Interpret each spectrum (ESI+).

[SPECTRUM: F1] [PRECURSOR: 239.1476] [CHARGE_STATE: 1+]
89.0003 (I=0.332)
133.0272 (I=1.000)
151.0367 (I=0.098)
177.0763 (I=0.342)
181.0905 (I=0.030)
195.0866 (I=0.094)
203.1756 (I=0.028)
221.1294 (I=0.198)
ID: Ion formula C10H23O6+; adduct and structure open. This scan alone may not settle the call. Some main peaks are unassigned, so the spectrum may be mixed. Retention time: 4.0 min.

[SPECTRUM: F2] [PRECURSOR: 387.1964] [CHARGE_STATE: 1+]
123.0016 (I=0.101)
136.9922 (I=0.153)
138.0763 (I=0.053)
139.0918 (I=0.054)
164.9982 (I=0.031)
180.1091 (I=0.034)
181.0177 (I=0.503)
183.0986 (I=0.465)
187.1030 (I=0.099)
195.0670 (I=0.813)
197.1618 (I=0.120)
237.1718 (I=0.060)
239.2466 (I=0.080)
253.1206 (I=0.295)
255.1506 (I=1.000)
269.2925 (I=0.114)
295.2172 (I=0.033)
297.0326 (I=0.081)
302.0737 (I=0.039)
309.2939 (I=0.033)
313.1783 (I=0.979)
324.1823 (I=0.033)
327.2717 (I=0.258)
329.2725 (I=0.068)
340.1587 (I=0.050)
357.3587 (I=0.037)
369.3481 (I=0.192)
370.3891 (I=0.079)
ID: Tentative composition C17H32NaO8+. This scan alone may not settle the call. Some main peaks are unassigned, so the spectrum may be mixed. Retention time: 4.1 min.

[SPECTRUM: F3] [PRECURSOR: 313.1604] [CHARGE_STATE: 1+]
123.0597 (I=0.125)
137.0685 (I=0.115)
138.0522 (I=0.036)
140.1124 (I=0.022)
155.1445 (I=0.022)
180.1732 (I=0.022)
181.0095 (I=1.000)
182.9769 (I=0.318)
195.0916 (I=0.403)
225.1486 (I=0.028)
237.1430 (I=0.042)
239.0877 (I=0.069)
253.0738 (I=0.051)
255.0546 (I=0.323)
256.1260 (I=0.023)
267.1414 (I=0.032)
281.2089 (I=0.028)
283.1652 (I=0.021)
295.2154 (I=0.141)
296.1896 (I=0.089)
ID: Tentative composition C14H26NaO6+. This scan alone may not settle the call. Some main peaks are unassigned, so the spectrum may be mixed. Retention time: 4.1 min.

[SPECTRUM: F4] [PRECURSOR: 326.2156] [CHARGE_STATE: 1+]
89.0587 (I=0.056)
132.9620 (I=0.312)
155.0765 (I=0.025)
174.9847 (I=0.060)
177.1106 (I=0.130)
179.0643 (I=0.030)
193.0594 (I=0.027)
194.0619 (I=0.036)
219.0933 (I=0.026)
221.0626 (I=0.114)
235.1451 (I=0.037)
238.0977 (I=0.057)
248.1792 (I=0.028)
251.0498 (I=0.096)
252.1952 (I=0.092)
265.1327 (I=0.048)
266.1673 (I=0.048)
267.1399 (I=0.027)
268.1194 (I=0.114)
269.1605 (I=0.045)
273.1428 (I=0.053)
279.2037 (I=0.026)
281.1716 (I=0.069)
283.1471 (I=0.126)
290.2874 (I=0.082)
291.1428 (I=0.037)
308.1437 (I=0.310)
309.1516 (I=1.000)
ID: Ion formula C14H32NO7+; adduct and structure open. This scan alone may not settle the call. Some main peaks are unassigned, so the spectrum may be mixed. Retention time: 4.1 min.

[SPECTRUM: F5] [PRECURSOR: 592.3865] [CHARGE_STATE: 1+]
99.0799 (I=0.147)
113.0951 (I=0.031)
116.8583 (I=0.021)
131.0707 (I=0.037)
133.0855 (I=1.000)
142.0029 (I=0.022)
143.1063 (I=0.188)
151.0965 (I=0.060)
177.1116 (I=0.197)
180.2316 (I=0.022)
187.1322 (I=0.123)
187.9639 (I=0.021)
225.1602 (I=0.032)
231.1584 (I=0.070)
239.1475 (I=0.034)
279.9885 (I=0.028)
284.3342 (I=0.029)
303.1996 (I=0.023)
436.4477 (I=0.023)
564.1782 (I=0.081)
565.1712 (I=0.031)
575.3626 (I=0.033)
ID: Tentative composition C26H58NO13+. (p = 0.62). Retention time: 4.1 min.
Possible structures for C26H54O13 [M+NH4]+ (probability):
OCCOCCOCCOCCOCCOCCCCOCCOCCOCCOCCOCCOCCO, p=12%
not listed, p=88%
Peak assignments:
99.0799 C6H11O+
133.0855 C6H13O3+
143.1063 C8H15O2+
151.0965 C6H15O4+
177.1116 C8H17O4+
187.1322 C10H19O3+
231.1584 C12H23O4+

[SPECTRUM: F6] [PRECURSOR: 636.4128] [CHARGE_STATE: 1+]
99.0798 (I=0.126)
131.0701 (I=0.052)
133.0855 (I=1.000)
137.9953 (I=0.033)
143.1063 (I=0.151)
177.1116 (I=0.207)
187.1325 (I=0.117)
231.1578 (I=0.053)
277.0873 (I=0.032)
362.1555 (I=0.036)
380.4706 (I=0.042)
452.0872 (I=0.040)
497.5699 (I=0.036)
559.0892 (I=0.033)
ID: Tentative composition C28H62NO14+. (p = 0.64). Retention time: 4.2 min.
Possible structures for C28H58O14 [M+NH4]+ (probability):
OCCOCCOCCOCCOCCOCCOCCCCOCCOCCOCCOCCOCCOCCO (in silico), p=8%
OCCOCCOCCOCCOCCOCCCCOCCOCCOCCOCCOCCOCCOCCO (in silico), p=3%
not listed, p=89%
Peak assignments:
99.0798 C6H11O+
131.0701 C6H11O3+
133.0855 C6H13O3+
143.1063 C8H15O2+
177.1116 C8H17O4+
187.1325 C10H19O3+
231.1578 C12H23O4+

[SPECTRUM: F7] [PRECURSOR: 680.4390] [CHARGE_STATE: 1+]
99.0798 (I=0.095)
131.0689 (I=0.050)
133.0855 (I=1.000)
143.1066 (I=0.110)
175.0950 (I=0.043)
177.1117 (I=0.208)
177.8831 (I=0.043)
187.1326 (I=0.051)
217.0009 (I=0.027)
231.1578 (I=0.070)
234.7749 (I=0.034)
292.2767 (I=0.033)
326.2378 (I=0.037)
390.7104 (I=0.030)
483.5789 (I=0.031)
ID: Tentative composition C30H66NO15+. (p = 0.65). Retention time: 4.2 min.
Possible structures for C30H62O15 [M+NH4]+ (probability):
OCCOCCOCCOCCOCCOCCOCCCCOCCOCCOCCOCCOCCOCCOCCO, p=30%
not listed, p=70%
Peak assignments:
99.0798 C6H11O+
131.0689 C6H11O3+
133.0855 C6H13O3+
143.1066 C8H15O2+
175.0950 C8H15O4+
177.1117 C8H17O4+
187.1326 C10H19O3+
231.1578 C12H23O4+

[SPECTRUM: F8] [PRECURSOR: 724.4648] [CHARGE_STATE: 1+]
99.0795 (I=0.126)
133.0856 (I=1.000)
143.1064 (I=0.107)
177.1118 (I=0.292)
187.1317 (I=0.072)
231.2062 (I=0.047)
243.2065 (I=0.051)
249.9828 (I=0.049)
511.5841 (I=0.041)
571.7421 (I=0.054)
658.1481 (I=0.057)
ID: Tentative composition C32H70NO16+. (p = 0.65). Retention time: 4.2 min.
Possible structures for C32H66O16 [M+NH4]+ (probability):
OCCOCCOCCOCCOCCOCCOCCOCCCCOCCOCCOCCOCCOCCOCCOCCO (in silico), p=16%
not listed, p=84%
Peak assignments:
99.0795 C6H11O+
133.0856 C6H13O3+
143.1064 C8H15O2+
177.1118 C8H17O4+
187.1317 C10H19O3+
249.9828 C6H4NO10+

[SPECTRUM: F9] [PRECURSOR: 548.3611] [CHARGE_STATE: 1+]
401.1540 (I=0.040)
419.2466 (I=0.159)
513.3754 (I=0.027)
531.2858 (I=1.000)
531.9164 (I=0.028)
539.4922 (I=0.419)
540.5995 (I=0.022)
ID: Tentative composition C24H54NO12+. This scan alone may not settle the call. Some main peaks are unassigned, so the spectrum may be mixed. Retention time: 4.3 min.

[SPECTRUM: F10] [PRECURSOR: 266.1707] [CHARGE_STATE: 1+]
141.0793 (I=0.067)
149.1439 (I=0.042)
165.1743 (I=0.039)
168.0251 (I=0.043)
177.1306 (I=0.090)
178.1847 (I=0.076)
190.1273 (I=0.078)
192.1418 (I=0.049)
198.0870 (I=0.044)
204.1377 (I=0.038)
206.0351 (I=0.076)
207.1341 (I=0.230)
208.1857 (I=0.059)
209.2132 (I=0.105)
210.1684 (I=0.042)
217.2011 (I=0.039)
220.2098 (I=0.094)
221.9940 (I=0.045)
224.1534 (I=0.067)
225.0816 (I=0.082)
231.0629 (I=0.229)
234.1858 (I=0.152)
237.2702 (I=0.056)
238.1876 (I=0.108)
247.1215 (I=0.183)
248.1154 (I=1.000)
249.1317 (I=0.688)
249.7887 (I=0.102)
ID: Tentative composition C13H25NNaO3+. This ion alone may not settle the call. Some main peaks are unassigned, so the spectrum may be mixed. Retention time: 4.4 min.

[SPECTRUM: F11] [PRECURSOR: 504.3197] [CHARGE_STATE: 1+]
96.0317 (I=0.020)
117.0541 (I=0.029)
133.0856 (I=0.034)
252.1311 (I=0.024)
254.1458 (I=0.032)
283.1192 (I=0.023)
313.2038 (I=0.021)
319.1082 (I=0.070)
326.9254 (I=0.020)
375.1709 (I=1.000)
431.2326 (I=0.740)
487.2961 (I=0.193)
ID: Tentative composition C29H47NO4P+. (p = 0.59). Retention time: 4.4 min.
Possible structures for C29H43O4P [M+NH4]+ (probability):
CC(C)(C)c1cc2c(c(C(C)(C)C)c1)OP(=O)(O)Oc1c(cc(C(C)(C)C)cc1C(C)(C)C)C2, p=47%
not listed, p=53%
Peak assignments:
319.1082 C17H20O4P+
375.1709 C21H28O4P+
431.2326 C25H36O4P+ (loss of C4H11N)
487.2961 C29H44O4P+ (loss of NH3)

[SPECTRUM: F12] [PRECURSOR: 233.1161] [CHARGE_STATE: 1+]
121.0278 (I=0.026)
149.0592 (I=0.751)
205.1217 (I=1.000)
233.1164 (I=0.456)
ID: Tentatively 5-(4-ethoxyphenyl)-3-methyl-5-oxopentanoic acid, CCOc1ccc(C(=O)CC(C)CC(=O)O)cc1 or a related isomer (C14H18O4, [M+H-H2O]+). Likely class: Organooxygen compounds. (p = 0.52). Retention time: 4.5 min.
Possible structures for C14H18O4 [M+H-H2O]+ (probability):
5-(4-ethoxyphenyl)-3-methyl-5-oxopentanoic acid, CCOc1ccc(C(=O)CC(C)CC(=O)O)cc1, p=38%
not listed, p=62%
Peak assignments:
149.0592 C9H9O2+ (loss of C5H8O)
205.1217 C13H17O2+ (loss of CO)
233.1164 C14H17O3+ (precursor)

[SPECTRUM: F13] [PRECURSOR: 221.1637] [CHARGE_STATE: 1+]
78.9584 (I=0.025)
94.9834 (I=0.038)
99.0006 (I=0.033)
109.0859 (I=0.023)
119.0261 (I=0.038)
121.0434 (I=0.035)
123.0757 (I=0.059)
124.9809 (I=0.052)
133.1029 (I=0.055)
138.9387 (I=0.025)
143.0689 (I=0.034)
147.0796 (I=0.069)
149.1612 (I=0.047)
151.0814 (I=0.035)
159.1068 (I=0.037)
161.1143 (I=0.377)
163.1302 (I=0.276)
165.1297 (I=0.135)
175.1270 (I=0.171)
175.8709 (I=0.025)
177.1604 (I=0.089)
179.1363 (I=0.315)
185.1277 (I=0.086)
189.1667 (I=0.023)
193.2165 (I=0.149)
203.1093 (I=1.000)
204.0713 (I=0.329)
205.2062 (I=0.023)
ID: Tentative composition C13H21N2O+. This scan alone may not settle the call. Some main peaks are unassigned, so the spectrum may be mixed. Retention time: 4.6 min.

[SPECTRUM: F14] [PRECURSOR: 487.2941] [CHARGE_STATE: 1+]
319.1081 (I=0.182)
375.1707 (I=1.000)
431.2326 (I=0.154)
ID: [M+H]+ of C29H43O4P; best candidate, uncertain: CC(C)(C)c1cc2c(c(C(C)(C)C)c1)OP(=O)(O)Oc1c(cc(C(C)(C)C)cc1C(C)(C)C)C2. (p = 0.53). Retention time: 4.6 min.
Possible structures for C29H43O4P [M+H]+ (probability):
CC(C)(C)c1cc2c(c(C(C)(C)C)c1)OP(=O)(O)Oc1c(cc(C(C)(C)C)cc1C(C)(C)C)C2, p=53%
CC(C)(C)c1ccc2c(C(C)(C)C)c1Cc1c(C(C)(C)C)ccc(c1C(C)(C)C)OP(=O)(O)O2, p=4%
COP1(=O)Oc2c(cc(C(C)(C)C)cc2C(C)(C)C)-c2cc(C(C)(C)C)cc(C(C)(C)C)c2O1, p=4%
CC(C)(C)c1cc2c(c(C(C)(C)C)c1)Cc1c(cc(C(C)(C)C)cc1C(C)(C)C)OP(=O)(O)O2, p=4%
not listed, p=35%
Peak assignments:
319.1081 C17H20O4P+
375.1707 C21H28O4P+
431.2326 C25H36O4P+ (loss of C4H8)

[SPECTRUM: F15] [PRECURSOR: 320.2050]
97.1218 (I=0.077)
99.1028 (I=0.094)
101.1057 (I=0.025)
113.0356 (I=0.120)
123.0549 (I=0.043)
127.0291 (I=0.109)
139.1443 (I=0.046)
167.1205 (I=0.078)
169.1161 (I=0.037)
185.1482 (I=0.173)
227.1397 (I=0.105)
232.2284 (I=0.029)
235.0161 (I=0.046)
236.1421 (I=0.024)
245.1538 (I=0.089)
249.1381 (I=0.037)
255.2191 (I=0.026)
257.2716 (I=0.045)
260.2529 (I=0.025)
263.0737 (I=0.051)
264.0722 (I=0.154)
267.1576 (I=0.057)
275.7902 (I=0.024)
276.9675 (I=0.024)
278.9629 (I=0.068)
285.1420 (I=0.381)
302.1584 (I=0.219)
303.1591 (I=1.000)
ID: Tentative composition C15H30NO6+. This ion alone may not settle the call. Some main peaks are unassigned, so the spectrum may be mixed. Retention time: 4.7 min.

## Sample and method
Organism or sample type: Homo sapiens
Instrument: LTQ Orbitrap Velos
Study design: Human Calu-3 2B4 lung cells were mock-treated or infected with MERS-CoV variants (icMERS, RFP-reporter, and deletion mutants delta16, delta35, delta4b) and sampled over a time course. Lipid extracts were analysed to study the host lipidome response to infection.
Treatment: MERS-CoV delta4b mutant infection
Method: lipidomics, positive mode
Material: Calu-3 2B4 cells
Time: 7 hours
Dataset: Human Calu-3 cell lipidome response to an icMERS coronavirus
